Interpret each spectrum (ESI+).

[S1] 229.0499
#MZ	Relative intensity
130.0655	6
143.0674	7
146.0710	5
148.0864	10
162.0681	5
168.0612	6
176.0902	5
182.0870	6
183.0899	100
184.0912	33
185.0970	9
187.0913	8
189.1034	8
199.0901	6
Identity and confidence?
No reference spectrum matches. No formula scored well. Small ions: 148.0864 C8H10N3+, 146.0710 C8H8N3+. Eluted at 8.9 min.

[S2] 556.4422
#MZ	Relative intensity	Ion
133.0843	100
134.0893	11
136.0635	6
164.9128	6
177.1117	96	C8H17O4+
178.1167	10
221.1352	12
239.1529	7
251.1279	7	C14H19O4+
265.1558	8
283.1729	11
327.2065	13
371.2253	82	C16H35O9+ loss of C12H27N
372.2311	16
Best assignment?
Likely formula C28H58O9 ([M+NH4]+, ion C28H62NO9+). A better scan would help confirm this. Eluted at 9.1 min.
Ranked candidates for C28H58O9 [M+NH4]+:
  Octaethylene glycol monododecyl ether, CCCCCCCCCCCCOCCOCCOCCOCCOCCOCCOCCOCCO, p=0.38
  something else, p=0.62

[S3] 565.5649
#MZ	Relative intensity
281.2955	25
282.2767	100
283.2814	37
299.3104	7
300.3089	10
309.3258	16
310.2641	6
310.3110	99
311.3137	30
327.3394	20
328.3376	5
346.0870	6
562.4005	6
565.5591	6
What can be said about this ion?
Ion formula C36H73N2O2+; adduct and structure open. A better scan would help confirm this. Eluted at 9.0 min.

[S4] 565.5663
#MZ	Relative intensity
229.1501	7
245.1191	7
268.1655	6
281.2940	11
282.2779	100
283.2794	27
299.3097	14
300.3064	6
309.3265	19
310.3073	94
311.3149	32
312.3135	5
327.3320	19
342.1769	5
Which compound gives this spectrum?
Ion formula C36H73N2O2+; adduct and structure open. A better scan would help confirm this. Some main peaks are unassigned, so the spectrum may be mixed. Eluted at 8.9 min.

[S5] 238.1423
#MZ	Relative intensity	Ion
120.0802	19	C8H10N+ loss of C5H10O3
121.0858	14	C5H13O3+ loss of C8H7N
122.0842	6
136.1094	13
137.0951	11	C9H13O+ loss of C4H7NO2
149.0755	7
150.1248	5
161.1323	5	C12H17+ loss of CH3NO3
175.1191	5
178.1218	100	C11H16NO+ loss of C2H4O2
179.1240	15
197.0921	5
Best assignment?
Likely formula C13H19NO3 ([M+H]+, ion C13H20NO3+). Eluted at 7.2 min.

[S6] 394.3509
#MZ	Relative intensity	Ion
107.0710	4
133.0852	48
134.0921	5
151.0963	10	C6H15O4+
177.1096	11
195.1218	100	C8H19O5+ loss of C13H29N
196.1267	8
What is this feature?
Tentative composition C21H48NO5+. A better scan would help confirm this. Eluted at 9.5 min.
Ranked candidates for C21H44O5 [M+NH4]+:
  2-[2-[2-(2-tridecoxyethoxy)ethoxy]ethoxy]ethanol, CCCCCCCCCCCCCOCCOCCOCCOCCO, p=0.26
  something else, p=0.74

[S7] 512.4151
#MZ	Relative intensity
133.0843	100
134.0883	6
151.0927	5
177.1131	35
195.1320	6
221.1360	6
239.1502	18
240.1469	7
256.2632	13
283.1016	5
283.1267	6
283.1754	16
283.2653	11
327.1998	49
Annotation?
Tentative composition C26H58NO8+. A better scan would help confirm this. Eluted at 9.1 min.

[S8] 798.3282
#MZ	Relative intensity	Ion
229.1557	5	C14H22NaO+
230.1104	4	C7H17N3NaO4+
245.1114	3
372.1522	5
397.1794	4
441.1748	5
459.1832	66
460.1896	18
461.1826	3
574.2127	17
575.2056	4
711.2966	8	C34H43N6O11+ loss of CH6NNaO2
780.3143	3	C35H47N7NaO12+ loss of H2O
798.3273	100	precursor
Annotation?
Likely formula C35H49N7O13 ([M+Na]+, ion C35H49N7NaO13+). Another ion of the same compound would help confirm this. Eluted at 7.1 min.

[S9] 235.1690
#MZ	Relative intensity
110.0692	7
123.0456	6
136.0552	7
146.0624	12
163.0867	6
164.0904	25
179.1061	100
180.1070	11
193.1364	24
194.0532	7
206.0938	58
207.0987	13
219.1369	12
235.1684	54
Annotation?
Likely 3,5-Ditert-butyl-4-hydroxybenzaldehyde, CC(C)(C)c1cc(C=O)cc(C(C)(C)C)c1O (C15H22O2, [M+H]+). Eluted at 8.4 min.

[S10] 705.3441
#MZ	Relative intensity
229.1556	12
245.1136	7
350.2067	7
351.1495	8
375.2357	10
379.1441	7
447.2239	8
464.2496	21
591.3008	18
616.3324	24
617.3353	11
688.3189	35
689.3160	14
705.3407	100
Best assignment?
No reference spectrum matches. Formula candidates: C36H50N4NaO9+ 0.23. Losses from the precursor: NH3 to 688.3189. Eluted at 6.9 min.

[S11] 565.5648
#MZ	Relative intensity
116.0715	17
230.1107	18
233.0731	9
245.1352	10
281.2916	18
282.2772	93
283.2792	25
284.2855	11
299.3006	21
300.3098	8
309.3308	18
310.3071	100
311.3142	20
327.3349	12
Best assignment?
Tentative composition C36H73N2O2+. Some main peaks are unassigned, so the spectrum may be mixed. Eluted at 8.8 min.

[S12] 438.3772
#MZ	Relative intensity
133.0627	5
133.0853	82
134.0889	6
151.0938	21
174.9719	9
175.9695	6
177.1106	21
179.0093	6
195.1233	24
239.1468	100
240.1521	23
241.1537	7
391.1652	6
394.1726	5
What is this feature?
Ion formula C23H52NO6+; adduct and structure open. A better scan would help confirm this. Eluted at 9.5 min.

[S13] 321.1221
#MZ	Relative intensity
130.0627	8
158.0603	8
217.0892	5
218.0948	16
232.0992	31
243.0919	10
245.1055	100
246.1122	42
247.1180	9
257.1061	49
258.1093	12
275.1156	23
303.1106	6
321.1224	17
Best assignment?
Likely formula C19H16N2O3 ([M+H]+, ion C19H17N2O3+). Eluted at 7.4 min.

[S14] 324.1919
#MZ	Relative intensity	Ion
122.0932	6
124.1120	7	C8H14N+
137.0710	17	C7H9N2O+ loss of C9H17NO3
150.0781	7
151.1210	14
167.1188	8
178.0738	20	C9H10N2O2+•
179.1170	100	C10H15N2O+ loss of C6H11NO3
180.1252	13	C10H16N2O+•
184.1063	8
207.1120	38	C11H15N2O2+ loss of C5H11NO2
208.1130	7
212.1004	10
244.1284	6	C10H18N3O4+ loss of C6H8
Which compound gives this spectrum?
Tentative composition C16H26N3O4+. Eluted at 6.9 min.

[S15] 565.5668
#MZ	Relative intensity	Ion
281.2905	16
282.2782	100	C18H36NO+
283.2811	27
299.3062	19
300.3109	5
309.3253	21	C20H41N2+
310.3098	91	C20H40NO+
311.3135	18
327.3391	13
328.3414	5
Annotation?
Likely N-[2-(hexadecanoylamino)ethyl]octadecanamide, CCCCCCCCCCCCCCCCCC(=O)NCCNC(=O)CCCCCCCCCCCCCCC or a close isomer (C36H72N2O2, [M+H]+). Class: Fatty Acyls. A better scan would help confirm this. Eluted at 9.3 min.
Ranked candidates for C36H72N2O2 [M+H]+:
  N-[2-(hexadecanoylamino)ethyl]octadecanamide, CCCCCCCCCCCCCCCCCC(=O)NCCNC(=O)CCCCCCCCCCCCCCC, p=0.73
  something else, p=0.27

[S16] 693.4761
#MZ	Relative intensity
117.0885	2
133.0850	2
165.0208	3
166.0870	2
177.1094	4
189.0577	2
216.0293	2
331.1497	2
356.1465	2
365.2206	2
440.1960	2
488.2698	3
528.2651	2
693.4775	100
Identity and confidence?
Tentative composition C34H70NaO12+. Another ion of the same compound would help confirm this. Eluted at 9.0 min.

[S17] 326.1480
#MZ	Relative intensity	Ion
123.0903	4
140.0542	6
167.0584	22
169.0745	5	C11H9N2+ loss of C7H11NO3
185.0694	100	C11H9N2O+ loss of C7H11NO2
186.0725	17
212.0826	6
213.0653	39	C12H9N2O2+ loss of C6H11NO
249.1466	4
262.1296	6
280.1451	41
281.1467	16
What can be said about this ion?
Likely formula C18H19N3O3 ([M+H]+, ion C18H20N3O3+). A better scan would help confirm this. Eluted at 8.9 min.
Ranked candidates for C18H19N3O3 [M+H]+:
  CCC(C)C(NC(=O)c1cc2c(cn1)[nH]c1ccccc12)C(=O)O, p=0.08
  CCC(C)C(NC(=O)c1nccc2c1[nH]c1ccccc12)C(=O)O (in silico), p=0.07
  CC(C)CC(NC(=O)c1cc2c(cn1)[nH]c1ccccc12)C(=O)O, p=0.03
  something else, p=0.82

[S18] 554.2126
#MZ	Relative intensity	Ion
136.0761	26	C8H10NO+
187.1091	4
227.1006	5
245.1128	100	C10H17N2O5+
246.1156	15
282.1112	14	C17H16NO3+
What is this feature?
Tentative composition C28H32N3O9+. A better scan would help confirm this. Eluted at 7.1 min.

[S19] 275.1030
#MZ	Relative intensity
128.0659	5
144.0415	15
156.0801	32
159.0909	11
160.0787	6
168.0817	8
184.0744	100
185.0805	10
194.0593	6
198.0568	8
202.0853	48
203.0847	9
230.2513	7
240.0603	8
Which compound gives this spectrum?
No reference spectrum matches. No formula scored well. Small ions: 159.0909 C10H11N2+, 156.0801 C11H10N+. Eluted at 8.3 min.

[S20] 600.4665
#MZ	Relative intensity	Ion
133.0845	100	C6H13O3+
134.0907	8
177.1113	37	C8H17O4+
221.1179	9
221.1402	8
223.1034	5
265.1651	7
283.1758	12	C15H25NO4+•
329.1026	6
371.2160	7
393.1094	7
415.2522	45	C18H39O10+ loss of C12H27N
416.2615	7
423.1854	5
Which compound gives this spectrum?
[M+NH4]+ of C30H62O10; a weak lead is Polidocanol, CCCCCCCCCCCCOCCOCCOCCOCCOCCOCCOCCOCCOCCO or something close to it. Class: Organooxygen compounds. Eluted at 9.1 min.
Ranked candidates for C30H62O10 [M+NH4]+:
  Polidocanol, CCCCCCCCCCCCOCCOCCOCCOCCOCCOCCOCCOCCOCCO, p=0.58
  something else, p=0.42

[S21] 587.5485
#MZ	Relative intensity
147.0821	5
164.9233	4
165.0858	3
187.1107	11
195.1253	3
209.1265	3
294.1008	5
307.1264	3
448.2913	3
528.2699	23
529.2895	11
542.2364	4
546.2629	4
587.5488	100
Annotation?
Tentative composition C36H72N2NaO2+. Another ion of the same compound would help confirm this. Eluted at 8.9 min.

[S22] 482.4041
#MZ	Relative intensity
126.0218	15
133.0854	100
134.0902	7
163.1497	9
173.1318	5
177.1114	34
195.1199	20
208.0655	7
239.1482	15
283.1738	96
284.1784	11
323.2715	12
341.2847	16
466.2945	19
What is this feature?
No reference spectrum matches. No formula scored well. Small ions: 173.1318 C13H17+, 133.0854 C6H13O3+. Eluted at 9.5 min.

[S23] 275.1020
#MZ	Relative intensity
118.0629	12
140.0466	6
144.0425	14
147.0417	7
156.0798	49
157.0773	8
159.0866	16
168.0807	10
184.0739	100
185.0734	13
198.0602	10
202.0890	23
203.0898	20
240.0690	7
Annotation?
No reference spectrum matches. No formula scored well. Small ions: 168.0807 C12H10N+, 156.0798 C11H10N+. Eluted at 8.3 min.

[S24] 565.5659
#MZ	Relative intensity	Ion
281.2944	21	C18H37N2+
282.2775	100	C18H36NO+
283.2800	22
284.2849	4
299.3051	26	C18H39N2O+
309.3255	14	C20H41N2+
310.3101	86	C20H40NO+
311.3134	22
327.3365	21	C20H43N2O+
328.3439	6
Annotation?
Likely N-[2-(hexadecanoylamino)ethyl]octadecanamide, CCCCCCCCCCCCCCCCCC(=O)NCCNC(=O)CCCCCCCCCCCCCCC or a close isomer (C36H72N2O2, [M+H]+). Eluted at 9.6 min.
Ranked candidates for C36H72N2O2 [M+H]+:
  N-[2-(hexadecanoylamino)ethyl]octadecanamide, CCCCCCCCCCCCCCCCCC(=O)NCCNC(=O)CCCCCCCCCCCCCCC, p=0.72
  something else, p=0.28

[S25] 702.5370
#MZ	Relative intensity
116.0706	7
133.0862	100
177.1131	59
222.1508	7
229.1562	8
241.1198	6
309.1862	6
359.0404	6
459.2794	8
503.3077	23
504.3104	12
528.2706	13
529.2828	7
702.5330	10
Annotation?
Tentative composition C35H76NO12+. A better scan would help confirm this. Eluted at 9.4 min.

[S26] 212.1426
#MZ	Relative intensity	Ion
112.0753	4
120.0801	87	C8H10N+ loss of C7H8
121.0820	8
128.0558	5
134.0931	5
135.1084	6
143.0857	7	C11H11+ loss of C4H7N
153.0652	8
168.0756	8
169.0895	17
170.0938	32
171.1023	5
194.0868	4
212.1426	100	precursor
Which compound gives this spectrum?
Tentatively N-phenyl-4-propan-2-ylaniline, CC(C)c1ccc(Nc2ccccc2)cc1 (C15H17N, [M+H]+). Class: Benzene and substituted derivatives. A better scan would help confirm this. Eluted at 8.8 min.
Ranked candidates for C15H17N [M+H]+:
  N-phenyl-4-propan-2-ylaniline, CC(C)c1ccc(Nc2ccccc2)cc1, p=0.51
  something else, p=0.49

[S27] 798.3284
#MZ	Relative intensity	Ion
203.1026	3
362.1315	2
372.1537	4
441.1728	6
459.1850	55
460.1858	10
528.2032	3
556.2067	2
557.1939	3
574.2124	13
575.2161	3
711.2975	4	C34H43N6O11+ loss of CH6NNaO2
780.3173	5	C35H47N7NaO12+ loss of H2O
798.3297	100	precursor
What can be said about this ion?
Tentative composition C35H49N7NaO13+. Another ion of the same compound would help confirm this. Eluted at 7.1 min.

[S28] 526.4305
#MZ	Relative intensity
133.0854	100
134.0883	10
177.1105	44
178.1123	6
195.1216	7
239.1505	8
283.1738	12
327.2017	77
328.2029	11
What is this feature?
Likely formula C27H56O8 ([M+NH4]+, ion C27H60NO8+). Eluted at 9.5 min.

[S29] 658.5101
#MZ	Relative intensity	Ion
133.0848	100	C6H13O3+
134.0872	18
175.0987	10
177.1115	69	C8H17O4+
221.1411	18	C13H19NO2+•
239.1490	19	C10H23O6+
245.1065	10
265.1616	9
267.1236	23
268.1637	8
323.1849	20	C18H27O5+
371.2327	9
459.2804	57
460.2801	29
What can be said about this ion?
Tentative composition C33H72NO11+. A better scan would help confirm this. Eluted at 9.4 min.
Ranked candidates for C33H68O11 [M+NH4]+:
  C13-Alcohol-10-ethoxylate, CCCCCCCCCCCCCOCCOCCOCCOCCOCCOCCOCCOCCOCCOCCO, p=0.19
  something else, p=0.81

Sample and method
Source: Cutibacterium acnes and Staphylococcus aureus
Instrument: maXis
Sample metadata: method: C18 reversed phase, ESI positive, maXis Q-TOF; medium: BHI liquid medium; material: culture supernatant XAD16 extract; strain: KPA171202 and JE2; treatment: coculture; setting: anaerobic culture
Data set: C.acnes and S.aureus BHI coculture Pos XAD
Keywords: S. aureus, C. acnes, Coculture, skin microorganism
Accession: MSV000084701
